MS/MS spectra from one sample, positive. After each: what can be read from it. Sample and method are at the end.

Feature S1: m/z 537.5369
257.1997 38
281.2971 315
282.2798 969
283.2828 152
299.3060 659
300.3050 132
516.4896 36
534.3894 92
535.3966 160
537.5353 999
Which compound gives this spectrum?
Likely formula C34H68N2O2 ([M+H]+, ion C34H69N2O2+). This scan alone may not settle the call. Observed at 6.0 min.
Fragment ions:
  282.2798 = C18H36NO+
  299.3060 = C18H39N2O+
  537.5353 = C34H69N2O2+ (precursor)
Possible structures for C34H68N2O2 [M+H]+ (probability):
  0.23 N-[2-(hexadecanoylamino)ethyl]hexadecanamide, CCCCCCCCCCCCCCCC(=O)NCCNC(=O)CCCCCCCCCCCCCCC
  0.04 2-hexyl-N-[2-(2-hexyldecanoylamino)ethyl]decanamide, CCCCCCCCC(CCCCCC)C(=O)NCCNC(=O)C(CCCCCC)CCCCCCCC
  0.73 other

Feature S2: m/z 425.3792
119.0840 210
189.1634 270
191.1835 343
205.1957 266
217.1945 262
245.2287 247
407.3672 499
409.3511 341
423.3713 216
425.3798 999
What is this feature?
Composition C30H49O+; not identified further. Observed at 5.9 min.

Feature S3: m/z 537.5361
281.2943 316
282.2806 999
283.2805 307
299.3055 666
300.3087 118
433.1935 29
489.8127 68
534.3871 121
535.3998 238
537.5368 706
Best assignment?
Tentatively N-[2-(hexadecanoylamino)ethyl]hexadecanamide, CCCCCCCCCCCCCCCC(=O)NCCNC(=O)CCCCCCCCCCCCCCC or a related isomer (C34H68N2O2, [M+H]+). Likely class: Fatty Acyls. This scan alone may not settle the call. Observed at 6.0 min.
Fragment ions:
  281.2943 = C18H37N2+
  282.2806 = C18H36NO+
  299.3055 = C18H39N2O+
  537.5368 = C34H69N2O2+ (precursor)
Possible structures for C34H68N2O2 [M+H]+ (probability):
  0.63 N-[2-(hexadecanoylamino)ethyl]hexadecanamide, CCCCCCCCCCCCCCCC(=O)NCCNC(=O)CCCCCCCCCCCCCCC
  0.37 other

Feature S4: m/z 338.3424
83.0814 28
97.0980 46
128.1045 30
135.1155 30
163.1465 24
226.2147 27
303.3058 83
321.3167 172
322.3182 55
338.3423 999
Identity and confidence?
Likely the lipid FA 22:1 amide (C22H43NO, [M+H]+). Observed at 5.9 min.
Fragment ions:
  135.1155 = C10H15+
  163.1465 = C12H19+ loss of C10H25NO
  226.2147 = C14H28NO+ loss of C8H16
  303.3058 = C22H39+ loss of H2O + NH3
  321.3167 = C22H41O+ loss of NH3
  338.3423 = C22H44NO+ (precursor)

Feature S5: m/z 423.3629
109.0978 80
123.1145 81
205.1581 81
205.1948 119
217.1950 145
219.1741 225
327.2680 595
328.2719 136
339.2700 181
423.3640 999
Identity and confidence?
Likely formula C30H46O ([M+H]+, ion C30H47O+). Observed at 6.0 min.
Fragment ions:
  205.1581 = C14H21O+
  205.1948 = C15H25+
  217.1950 = C16H25+
  219.1741 = C15H23O+
  327.2680 = C23H35O+ loss of C7H12
  339.2700 = C24H35O+ loss of C6H12
  423.3640 = C30H47O+ (precursor)

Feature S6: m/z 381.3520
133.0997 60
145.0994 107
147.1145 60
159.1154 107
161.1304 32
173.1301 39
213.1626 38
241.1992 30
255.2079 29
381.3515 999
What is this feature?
Likely formula C28H48O2 ([M+H-2H2O]+, ion C28H45+). Observed at 5.8 min.
Fragment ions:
  133.0997 = C10H13+
  145.0994 = C11H13+
  147.1145 = C11H15+
  159.1154 = C12H15+
  161.1304 = C12H17+
  173.1301 = C13H17+
  213.1626 = C16H21+ loss of C12H24
  255.2079 = C19H27+ loss of C9H18
  381.3515 = C28H45+ (precursor)
Possible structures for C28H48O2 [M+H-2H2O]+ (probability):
  0.10 CC(C)C(C)CCC(C)C1CCC2C3C(O)C=C4CC(O)CCC4(C)C3CCC12C
  0.90 other

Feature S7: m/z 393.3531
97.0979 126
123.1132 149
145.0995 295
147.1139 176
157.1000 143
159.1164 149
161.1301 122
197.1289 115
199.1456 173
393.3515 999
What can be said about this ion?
Composition C29H45+; not identified further. This scan alone may not settle the call. Observed at 5.7 min.

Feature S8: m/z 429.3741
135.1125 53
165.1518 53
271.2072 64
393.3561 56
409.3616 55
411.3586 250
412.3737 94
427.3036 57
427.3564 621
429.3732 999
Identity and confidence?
Tentative composition C29H49O2+. Observed at 6.0 min.

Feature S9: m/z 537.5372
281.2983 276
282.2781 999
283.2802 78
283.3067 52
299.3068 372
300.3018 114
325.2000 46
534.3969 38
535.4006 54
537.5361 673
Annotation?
Tentatively N-[2-(hexadecanoylamino)ethyl]hexadecanamide, CCCCCCCCCCCCCCCC(=O)NCCNC(=O)CCCCCCCCCCCCCCC or a related isomer (C34H68N2O2, [M+H]+). This scan alone may not settle the call. Observed at 6.0 min.
Fragment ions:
  282.2781 = C18H36NO+
  283.3067 = C18H39N2+
  299.3068 = C18H39N2O+
  537.5361 = C34H69N2O2+ (precursor)
Possible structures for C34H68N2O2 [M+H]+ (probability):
  0.62 N-[2-(hexadecanoylamino)ethyl]hexadecanamide, CCCCCCCCCCCCCCCC(=O)NCCNC(=O)CCCCCCCCCCCCCCC
  0.38 other

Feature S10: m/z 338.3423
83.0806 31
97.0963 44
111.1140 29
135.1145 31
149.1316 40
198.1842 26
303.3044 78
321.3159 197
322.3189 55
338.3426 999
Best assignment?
Tentatively the lipid FA 22:1 amide (C22H43NO, [M+H]+). Observed at 5.9 min.
Fragment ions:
  149.1316 = C11H17+ loss of C11H27NO
  198.1842 = C12H24NO+ loss of C10H20
  303.3044 = C22H39+ loss of H2O + NH3
  321.3159 = C22H41O+ loss of NH3
  338.3426 = C22H44NO+ (precursor)

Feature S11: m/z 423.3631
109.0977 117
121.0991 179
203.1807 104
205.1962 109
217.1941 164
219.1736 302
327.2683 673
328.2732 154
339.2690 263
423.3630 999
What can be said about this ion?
Likely formula C30H46O ([M+H]+, ion C30H47O+). Observed at 6.0 min.
Fragment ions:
  121.0991 = C9H13+
  203.1807 = C15H23+
  205.1962 = C15H25+
  217.1941 = C16H25+
  219.1736 = C15H23O+
  327.2683 = C23H35O+ loss of C7H12
  339.2690 = C24H35O+ loss of C6H12
  423.3630 = C30H47O+ (precursor)

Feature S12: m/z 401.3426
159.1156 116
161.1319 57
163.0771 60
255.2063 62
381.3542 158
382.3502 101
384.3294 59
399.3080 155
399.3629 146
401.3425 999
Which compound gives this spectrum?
Tentative composition C27H45O2+. This scan alone may not settle the call. Observed at 5.8 min.

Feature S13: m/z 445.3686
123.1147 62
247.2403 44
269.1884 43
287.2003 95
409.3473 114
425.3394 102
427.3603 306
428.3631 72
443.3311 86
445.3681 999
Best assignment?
Tentative composition C29H49O3+. Observed at 5.7 min.

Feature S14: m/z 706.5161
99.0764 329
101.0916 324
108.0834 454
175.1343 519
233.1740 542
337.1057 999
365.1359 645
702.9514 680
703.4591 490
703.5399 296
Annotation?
Tentative composition C41H73NO6P+. This ion alone may not settle the call. Observed at 5.9 min.

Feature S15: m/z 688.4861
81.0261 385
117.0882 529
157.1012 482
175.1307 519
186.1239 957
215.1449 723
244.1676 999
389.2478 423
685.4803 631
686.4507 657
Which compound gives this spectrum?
By mass alone: 157.1012 C12H13+. Observed at 5.8 min.

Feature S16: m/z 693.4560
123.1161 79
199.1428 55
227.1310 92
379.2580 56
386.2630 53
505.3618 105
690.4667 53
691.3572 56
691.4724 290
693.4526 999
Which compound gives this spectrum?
Composition C37H66NaO10+; not identified further. This ion alone may not settle the call. Observed at 5.8 min.

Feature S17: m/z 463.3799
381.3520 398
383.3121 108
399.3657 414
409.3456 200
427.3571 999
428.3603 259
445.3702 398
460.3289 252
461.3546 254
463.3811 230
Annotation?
Tentative composition C29H51O4+. Observed at 5.8 min.
Fragment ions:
  381.3520 = C28H45+ loss of CH6O4
  383.3121 = C23H43O4+ loss of C6H8
  409.3456 = C29H45O+ loss of 3 H2O
  427.3571 = C29H47O2+ loss of 2 H2O
  445.3702 = C29H49O3+ loss of H2O
  463.3811 = C29H51O4+ (precursor)

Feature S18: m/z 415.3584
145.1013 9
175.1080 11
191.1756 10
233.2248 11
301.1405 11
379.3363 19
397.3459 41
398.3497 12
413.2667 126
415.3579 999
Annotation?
Tentative composition C28H47O2+. Observed at 5.9 min.

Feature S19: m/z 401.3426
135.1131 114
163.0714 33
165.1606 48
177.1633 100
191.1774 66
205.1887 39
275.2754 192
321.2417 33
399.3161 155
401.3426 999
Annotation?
Tentative composition C27H45O2+. This scan alone may not settle the call. Observed at 6.0 min.

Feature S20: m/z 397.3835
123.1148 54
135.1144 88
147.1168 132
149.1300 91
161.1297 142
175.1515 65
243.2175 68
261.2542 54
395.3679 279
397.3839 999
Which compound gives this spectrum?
Tentative composition C29H49+. Observed at 6.0 min.

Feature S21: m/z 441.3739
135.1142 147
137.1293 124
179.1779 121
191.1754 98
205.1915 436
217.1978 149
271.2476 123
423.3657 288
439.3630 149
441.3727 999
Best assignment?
Tentative composition C30H49O2+. Observed at 6.0 min.

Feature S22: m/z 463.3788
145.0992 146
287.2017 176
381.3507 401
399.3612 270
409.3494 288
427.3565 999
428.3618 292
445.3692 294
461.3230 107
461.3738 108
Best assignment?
Tentative composition C29H51O4+. Observed at 5.8 min.
Fragment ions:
  145.0992 = C11H13+
  381.3507 = C28H45+ loss of CH6O4
  399.3612 = C28H47O+ loss of CH2O2 + H2O
  427.3565 = C29H47O2+ loss of 2 H2O
  445.3692 = C29H49O3+ loss of H2O

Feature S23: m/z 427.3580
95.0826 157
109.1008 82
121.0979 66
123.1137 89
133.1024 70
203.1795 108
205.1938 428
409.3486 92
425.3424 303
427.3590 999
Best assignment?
Composition C29H47O2+; not identified further. Observed at 5.7 min.

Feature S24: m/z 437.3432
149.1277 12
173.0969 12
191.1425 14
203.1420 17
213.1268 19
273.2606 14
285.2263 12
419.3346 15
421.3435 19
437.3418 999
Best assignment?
Tentative composition C30H45O2+. This scan alone may not settle the call. Observed at 5.8 min.

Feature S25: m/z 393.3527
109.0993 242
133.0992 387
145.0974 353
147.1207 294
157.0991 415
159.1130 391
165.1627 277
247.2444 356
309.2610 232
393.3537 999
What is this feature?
Composition C29H45+; not identified further. This scan alone may not settle the call. Observed at 5.7 min.

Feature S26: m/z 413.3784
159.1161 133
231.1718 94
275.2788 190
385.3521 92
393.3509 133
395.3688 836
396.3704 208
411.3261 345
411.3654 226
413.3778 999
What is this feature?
Tentative composition C29H49O+. Observed at 5.7 min.

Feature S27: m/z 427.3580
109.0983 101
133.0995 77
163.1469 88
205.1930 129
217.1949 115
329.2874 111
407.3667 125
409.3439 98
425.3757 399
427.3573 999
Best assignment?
Likely formula C29H46O2 ([M+H]+, ion C29H47O2+). Observed at 5.9 min.
Fragment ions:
  133.0995 = C10H13+
  163.1469 = C12H19+
  205.1930 = C15H25+
  217.1949 = C16H25+
  409.3439 = C29H45O+ loss of H2O
  427.3573 = C29H47O2+ (precursor)

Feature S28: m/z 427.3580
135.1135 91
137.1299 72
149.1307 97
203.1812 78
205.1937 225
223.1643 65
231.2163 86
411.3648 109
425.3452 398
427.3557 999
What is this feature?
Tentative composition C29H47O2+. This scan alone may not settle the call. Observed at 5.7 min.

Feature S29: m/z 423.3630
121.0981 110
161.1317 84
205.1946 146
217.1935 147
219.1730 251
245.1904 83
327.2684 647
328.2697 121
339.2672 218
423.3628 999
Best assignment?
Likely formula C30H46O ([M+H]+, ion C30H47O+). Observed at 6.0 min.
Fragment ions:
  161.1317 = C12H17+
  205.1946 = C15H25+
  217.1935 = C16H25+
  219.1730 = C15H23O+
  245.1904 = C17H25O+ loss of C13H22
  327.2684 = C23H35O+ loss of C7H12
  339.2672 = C24H35O+ loss of C6H12
  423.3628 = C30H47O+ (precursor)

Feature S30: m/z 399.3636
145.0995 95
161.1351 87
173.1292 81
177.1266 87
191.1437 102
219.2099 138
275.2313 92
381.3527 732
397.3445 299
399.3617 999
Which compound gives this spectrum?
Tentative composition C28H47O+. Observed at 5.8 min.
Fragment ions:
  145.0995 = C11H13+
  177.1266 = C12H17O+
  191.1437 = C13H19O+
  219.2099 = C16H27+ loss of C12H20O
  381.3527 = C28H45+ loss of H2O
  399.3617 = C28H47O+ (precursor)
Possible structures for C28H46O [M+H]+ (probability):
  0.25 Dihydrotachysterol, CC1CCC(O)CC1=CC=C1CCCC2(C)C1CCC2C(C)C=CC(C)C(C)C
  0.07 episterol, C=C(CCC(C)C1CCC2C3=CCC4CC(O)CCC4(C)C3CCC21C)C(C)C
  0.07 19-methyl-9,10-seco-5,7,10(19)-cholestatrien-3-ol, CC=C1CCC(O)CC1=CC=C1CCCC2(C)C1CCC2C(C)CCCC(C)C
  0.04 CCC(C)CCCC(C)C1CCC2C3=CCC4CC(=O)CCC4(C)C3CCC21C
  0.57 other

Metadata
Organism: Homo sapiens
Acquired on: maXis
Material: skin
Clinical group: healthy
Project: DrugMetabolism
Tags: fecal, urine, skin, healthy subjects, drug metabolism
